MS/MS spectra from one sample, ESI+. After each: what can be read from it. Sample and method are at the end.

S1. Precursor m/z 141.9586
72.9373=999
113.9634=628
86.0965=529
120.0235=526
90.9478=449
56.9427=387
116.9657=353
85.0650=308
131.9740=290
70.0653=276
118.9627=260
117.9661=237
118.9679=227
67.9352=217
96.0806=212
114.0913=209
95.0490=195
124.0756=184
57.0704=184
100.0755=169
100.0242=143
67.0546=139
Probably not a sample metabolite as such: iron adduct ion, FeC3H4NO2+. Confidence 0.97. RT 0.6 min.

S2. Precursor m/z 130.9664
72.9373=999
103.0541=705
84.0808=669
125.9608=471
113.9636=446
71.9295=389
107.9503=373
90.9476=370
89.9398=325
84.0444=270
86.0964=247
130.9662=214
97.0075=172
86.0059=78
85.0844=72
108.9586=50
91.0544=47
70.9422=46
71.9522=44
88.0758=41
Probably not a sample metabolite as such: iron adduct ion, FeC2H5NO2+. Confidence 0.97. RT 0.6 min.

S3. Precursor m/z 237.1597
220.1329=999 C13H18NO2+ (loss of NH3)
72.0809=567 C4H10N+
237.1589=477 C13H21N2O2+ (precursor)
107.0491=356 C7H7O+
123.0549=276 C6H7N2O+
84.0807=245 C5H10N+
149.0596=189 C9H9O2+ (loss of C4H12N2)
58.0655=184 C3H8N+
192.0655=165
192.1012=163 C11H14NO2+ (loss of C2H7N)
120.0808=154 C8H10N+
140.0323=151
124.0389=86 C6H6NO2+
174.0909=68 C11H12NO+ (loss of C2H9NO)
178.0867=58 C10H12NO2+ (loss of C3H9N)
177.1026=54 C10H13N2O+ (loss of C3H8O)
150.0544=49 C8H8NO2+ (loss of C5H13N)
101.1073=48 C5H13N2+
136.0768=48
220.0983=47
178.1053=46
108.0439=46 C6H6NO+
Tentatively N-(4-aminobutyl)-3-(4-hydroxyphenyl)propanimidic acid, NCCCCNC(=O)CCc1ccc(O)cc1 (C13H20N2O2, [M+H]+). Confidence 0.60. RT 0.6 min.
Possible structures for C13H20N2O2 [M+H]+ (probability): 0.60 N-(4-aminobutyl)-3-(4-hydroxyphenyl)propanimidic acid, NCCCCNC(=O)CCc1ccc(O)cc1; 0.04 N-(4-aminobutyl)-3-(2-hydroxyphenyl)propanamide, NCCCCNC(=O)CCc1ccccc1O; 0.36 other

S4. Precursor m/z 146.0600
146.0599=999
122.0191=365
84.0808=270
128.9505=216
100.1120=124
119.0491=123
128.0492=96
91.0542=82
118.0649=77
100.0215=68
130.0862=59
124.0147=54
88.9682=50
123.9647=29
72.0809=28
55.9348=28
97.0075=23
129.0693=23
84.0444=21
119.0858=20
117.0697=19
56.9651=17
Ion formula C9H8NO+; adduct and structure open. RT 0.6 min.

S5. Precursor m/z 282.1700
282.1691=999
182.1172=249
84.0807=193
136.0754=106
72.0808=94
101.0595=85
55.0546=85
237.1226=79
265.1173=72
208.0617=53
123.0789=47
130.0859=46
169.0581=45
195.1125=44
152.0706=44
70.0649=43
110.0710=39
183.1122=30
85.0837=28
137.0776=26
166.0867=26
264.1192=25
Small ions: 166.0867 C9H12NO2+, 152.0706 C8H10NO2+, 136.0754 C8H10NO+, 130.0859 C6H12NO2+, 110.0710 C5H8N3+, 101.0595 C5H9O2+, 84.0807 C5H10N+, 72.0808 C4H10N+, 70.0649 C4H8N+, 55.0546 C4H7+. Often a marker: 136.0754 (tyrosine immonium), 110.0710 (histidine immonium), 84.0807 (lysine or pipecolate immonium); isomers are possible. Ranked ion formulas (unconfirmed): C15H24NO4+ (58% of fragment height). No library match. RT 0.6 min.

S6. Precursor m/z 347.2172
84.0809=999 C5H10N+
347.2170=847 C16H31N2O6+ (precursor)
130.0860=657 C6H12NO2+
186.1123=627 C9H16NO3+
86.0965=492 C5H12N+
287.1965=448 C14H27N2O4+ (loss of C2H4O2)
72.0810=365 C4H10N+
293.1494=322
150.0915=217 C9H12NO+
158.1172=175 C8H16NO2+
311.1585=175
185.1645=172 C10H21N2O+
329.1704=154
218.1392=139 C10H20NO4+
116.0704=138 C5H10NO2+
129.1019=55 C6H13N2O+
168.1019=49 C9H14NO2+
204.1241=49
140.1063=48 C8H14NO+
70.0653=48 C4H8N+
242.1741=47 C13H24NO3+
138.0552=46 C7H8NO2+
Tentative composition C16H31N2O6+. Confidence 0.81. RT 0.6 min.

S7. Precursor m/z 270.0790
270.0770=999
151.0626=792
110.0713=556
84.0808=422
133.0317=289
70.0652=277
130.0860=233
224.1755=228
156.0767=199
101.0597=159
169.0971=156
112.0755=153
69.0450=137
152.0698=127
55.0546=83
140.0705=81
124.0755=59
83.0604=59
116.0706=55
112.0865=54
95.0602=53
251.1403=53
Small ions: 140.0705 C7H10NO2+, 130.0860 C6H12NO2+, 124.0755 C7H10NO+, 116.0706 C5H10NO2+, 112.0755 C6H10NO+, 101.0597 C5H9O2+, 84.0808 C5H10N+, 70.0652 C4H8N+, 69.0450 C3H5N2+, 55.0546 C4H7+. Often a marker: 84.0808 (lysine or pipecolate immonium), 70.0652 (proline immonium); isomers are possible. Formula: undetermined. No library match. RT 0.6 min.

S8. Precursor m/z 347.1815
84.0808=999 C5H10N+
186.1127=883 C9H16NO3+
130.0862=685 C6H12NO2+
86.0964=521 C5H12N+
72.0810=450 C4H10N+
287.1967=404
293.1485=371 C15H21N2O4+ (loss of 3 H2O)
185.1641=288 C10H21N2O+
150.0916=269 C9H12NO+
311.1611=226 C15H23N2O5+ (loss of 2 H2O)
116.0711=195 C5H10NO2+
158.1182=169 C8H16NO2+
204.1236=162 C9H18NO4+
347.1776=77 C15H27N2O7+ (precursor)
126.0552=75 C6H8NO2+
329.1681=74
218.1395=74
330.1919=66
215.1400=63
128.0713=60 C6H10NO2+
213.1605=57 C11H21N2O2+
186.1682=49
Tentative composition C15H27N2O7+. This scan alone may not settle the call. Confidence 0.73. RT 0.6 min.

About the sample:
Organism or sample type: Mus musculus
MS platform: Q Exactive
Study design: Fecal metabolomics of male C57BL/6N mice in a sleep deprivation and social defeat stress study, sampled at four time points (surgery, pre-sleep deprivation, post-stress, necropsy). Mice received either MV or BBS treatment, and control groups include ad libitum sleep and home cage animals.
Treatment: MV
Extract: methanol-water (1:1)
Strain: C57BL/6N
Latitude and longitude as deposited: 42.06 N, 87.67 W
Time: pre sleep deprivation
Sleep: sleep deprivation
Material: stool
Method: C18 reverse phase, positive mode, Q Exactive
Study: ONR Primary - Stool
